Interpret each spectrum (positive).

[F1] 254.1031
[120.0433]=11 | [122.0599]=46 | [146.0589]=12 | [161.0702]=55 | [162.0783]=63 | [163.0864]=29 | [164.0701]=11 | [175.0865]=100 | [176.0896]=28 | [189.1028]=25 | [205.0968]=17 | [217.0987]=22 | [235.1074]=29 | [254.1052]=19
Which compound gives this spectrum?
Tentative composition C13H12N5O+. Retention time: 98 s.

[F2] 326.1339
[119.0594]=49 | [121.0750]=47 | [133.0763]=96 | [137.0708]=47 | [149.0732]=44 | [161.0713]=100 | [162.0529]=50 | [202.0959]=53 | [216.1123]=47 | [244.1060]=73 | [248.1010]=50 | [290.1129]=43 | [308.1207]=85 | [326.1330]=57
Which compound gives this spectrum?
Neutral losses: 2 H2O to 290.1129. Retention time: 103 s.

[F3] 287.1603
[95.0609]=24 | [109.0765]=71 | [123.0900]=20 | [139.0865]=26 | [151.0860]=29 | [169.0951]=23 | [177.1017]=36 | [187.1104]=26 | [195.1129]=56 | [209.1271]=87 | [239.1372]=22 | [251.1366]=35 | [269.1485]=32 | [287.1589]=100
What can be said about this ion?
Tentative composition C13H23N2O5+. (p = 0.54). Retention time: 107 s.
Possible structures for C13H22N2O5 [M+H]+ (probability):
- CC(O)C(C)Cc1cncc(C(O)C(O)C(O)CO)n1: 0.06
- CC(C)(C)OC(=O)N1CCN(C2(C(=O)O)COC2)CC1: 0.04
- CCCc1nc(C(=O)OCC(O)CO)c(C(C)(C)O)[nH]1 (in silico): 0.03
- not listed: 0.87
Peaks:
- 287.1589: precursor
- 269.1485: C13H21N2O4+ (H2O lost)
- 239.1372: C12H19N2O3+ (CH4O2 lost)
- 209.1271: C11H17N2O2+ (C2H6O3 lost)
- 195.1129: C10H15N2O2+ (C3H8O3 lost)
- 177.1017: C10H13N2O+
- 151.0860: C8H11N2O+
- 139.0865: C7H11N2O+
- 109.0765: C6H9N2+
- 95.0609: C5H7N2+

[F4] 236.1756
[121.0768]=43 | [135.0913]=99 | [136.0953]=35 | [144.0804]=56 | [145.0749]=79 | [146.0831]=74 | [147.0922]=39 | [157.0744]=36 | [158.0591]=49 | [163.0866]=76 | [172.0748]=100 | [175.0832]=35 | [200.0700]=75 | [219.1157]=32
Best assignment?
Tentative composition C13H22N3O+. Retention time: 109 s.

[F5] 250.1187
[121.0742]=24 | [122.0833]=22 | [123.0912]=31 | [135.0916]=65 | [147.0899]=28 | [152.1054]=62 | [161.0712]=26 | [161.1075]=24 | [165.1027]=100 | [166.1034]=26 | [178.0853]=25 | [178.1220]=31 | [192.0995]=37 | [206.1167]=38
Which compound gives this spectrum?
By mass alone: 123.0912 C7H11N2+. Retention time: 109 s.

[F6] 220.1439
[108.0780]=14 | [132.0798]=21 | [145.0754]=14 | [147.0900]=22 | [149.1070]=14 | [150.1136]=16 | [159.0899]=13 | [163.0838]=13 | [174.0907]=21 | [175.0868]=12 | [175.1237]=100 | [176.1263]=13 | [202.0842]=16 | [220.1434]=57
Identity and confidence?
Neutral losses: C2H7N to 175.0868. By mass alone: 149.1070 C9H13N2+. Tentative formulas, best first: C12H18N3O+ 0.32. Retention time: 112 s.

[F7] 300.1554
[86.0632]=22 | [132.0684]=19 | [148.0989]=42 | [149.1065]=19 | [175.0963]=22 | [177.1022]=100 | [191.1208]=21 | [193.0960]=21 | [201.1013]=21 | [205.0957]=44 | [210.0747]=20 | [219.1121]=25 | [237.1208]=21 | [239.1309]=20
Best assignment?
Tentative formulas, best first: C13H22N3O5+ 0.23. Retention time: 112 s.

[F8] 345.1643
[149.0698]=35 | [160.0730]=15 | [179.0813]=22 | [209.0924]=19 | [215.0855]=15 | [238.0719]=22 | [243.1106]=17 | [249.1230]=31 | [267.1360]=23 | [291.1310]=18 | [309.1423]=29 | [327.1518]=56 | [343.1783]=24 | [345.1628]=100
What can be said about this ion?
Neutral losses: H2O to 327.1518, 2 H2O to 309.1423, 3 H2O to 291.1310. Retention time: 114 s.

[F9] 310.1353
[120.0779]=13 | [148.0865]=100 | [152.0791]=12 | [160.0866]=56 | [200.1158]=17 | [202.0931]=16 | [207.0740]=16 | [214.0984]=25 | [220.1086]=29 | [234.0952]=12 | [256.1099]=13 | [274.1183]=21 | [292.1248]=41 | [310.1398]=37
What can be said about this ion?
Neutral losses: H2O to 292.1248. Retention time: 119 s.

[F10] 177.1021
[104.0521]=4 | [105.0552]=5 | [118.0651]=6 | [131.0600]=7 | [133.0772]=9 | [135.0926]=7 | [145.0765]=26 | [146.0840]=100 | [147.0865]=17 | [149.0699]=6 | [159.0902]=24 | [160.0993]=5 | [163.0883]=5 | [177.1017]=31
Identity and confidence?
Tentative composition C10H13N2O+. This ion alone may not settle the call. (p = 0.73). Retention time: 122 s.
Peaks:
- 177.1017: precursor
- 149.0699: C8H9N2O+ (C2H4 lost)
- 146.0840: C9H10N2+•
- 145.0765: C9H9N2+ (CH4O lost)
- 131.0600: C8H7N2+ (C2H6O lost)
- 118.0651: C8H8N+ (C2H5NO lost)

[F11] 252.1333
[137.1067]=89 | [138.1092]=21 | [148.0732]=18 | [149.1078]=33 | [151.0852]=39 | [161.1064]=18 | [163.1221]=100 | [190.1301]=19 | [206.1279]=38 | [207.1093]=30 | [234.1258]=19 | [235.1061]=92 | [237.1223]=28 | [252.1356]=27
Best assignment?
Tentative composition C12H18N3O3+. This ion alone may not settle the call. (p = 0.64). Retention time: 127 s.
Peaks:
- 252.1356: precursor
- 235.1061: C12H15N2O3+ (NH3 lost)
- 206.1279: C11H16N3O+ (CH2O2 lost)
- 163.1221: C10H15N2+ (C2H3NO3 lost)
- 161.1064: C10H13N2+ (C2H5NO3 lost)
- 149.1078: C9H13N2+
- 137.1067: C8H13N2+

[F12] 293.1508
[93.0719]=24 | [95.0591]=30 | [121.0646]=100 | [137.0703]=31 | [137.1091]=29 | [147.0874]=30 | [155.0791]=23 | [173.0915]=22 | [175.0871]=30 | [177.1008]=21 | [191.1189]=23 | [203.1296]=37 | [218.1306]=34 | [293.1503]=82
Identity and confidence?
Tentative composition C15H21N2O4+. This spectrum alone may not be enough to confirm it. (p = 0.69). Retention time: 127 s.
Possible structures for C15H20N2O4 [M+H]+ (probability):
- Bripiodionen, CC(C)C1OC(=C2C(=O)C(CC(N)=O)N=C2O)C=CC1C: 0.10
- Epiderstatin, CC1CC(C)C(O)=NC1=CC(=O)CC1CC(=O)N=C(O)C1: 0.08
- not listed: 0.82
Peaks:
- 293.1503: precursor
- 218.1306: C14H18O2+•
- 203.1296: C13H17NO+•
- 191.1189: C11H15N2O+
- 177.1008: C10H13N2O+
- 175.0871: C10H11N2O+
- 173.0915: C7H13N2O3+
- 137.0703: C7H9N2O+
- 121.0646: C8H9O+
- 95.0591: C5H7N2+

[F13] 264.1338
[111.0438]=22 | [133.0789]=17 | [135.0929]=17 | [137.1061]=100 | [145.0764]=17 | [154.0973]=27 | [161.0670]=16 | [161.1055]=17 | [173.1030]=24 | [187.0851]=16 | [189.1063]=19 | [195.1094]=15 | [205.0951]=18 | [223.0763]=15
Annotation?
Tentative formulas, best first: C13H18N3O3+ 0.27. Retention time: 129 s.

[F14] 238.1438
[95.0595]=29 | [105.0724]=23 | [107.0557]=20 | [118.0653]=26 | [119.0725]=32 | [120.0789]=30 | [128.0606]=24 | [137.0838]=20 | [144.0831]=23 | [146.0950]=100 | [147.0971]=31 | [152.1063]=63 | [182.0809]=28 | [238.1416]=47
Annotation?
C13H20NO3+; most likely C13H19NO3 as [M+H]+. No structure assigned. Some main peaks are unassigned, so the spectrum may be mixed. Retention time: 130 s.

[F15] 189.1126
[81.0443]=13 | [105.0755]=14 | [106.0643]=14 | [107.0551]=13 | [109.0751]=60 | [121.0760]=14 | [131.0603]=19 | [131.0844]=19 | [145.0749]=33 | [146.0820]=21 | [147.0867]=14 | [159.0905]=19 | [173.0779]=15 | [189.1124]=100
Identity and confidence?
By mass alone: 81.0443 C4H5N2+. Retention time: 130 s.

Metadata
Organism: Solanum tuberosum
Acquired on: maXis Impact
Preparation in this study: Potato samples processed by six cooking methods, extracted, 5 ul injected on C18 reversed-phase UHPLC, Bruker maXis Impact, positive-mode LC-MS/MS.
Method: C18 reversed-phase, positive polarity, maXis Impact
Treatment: Chips
Strain: Russet Burbank
Flesh color: White
Material: potato tuber
Dataset: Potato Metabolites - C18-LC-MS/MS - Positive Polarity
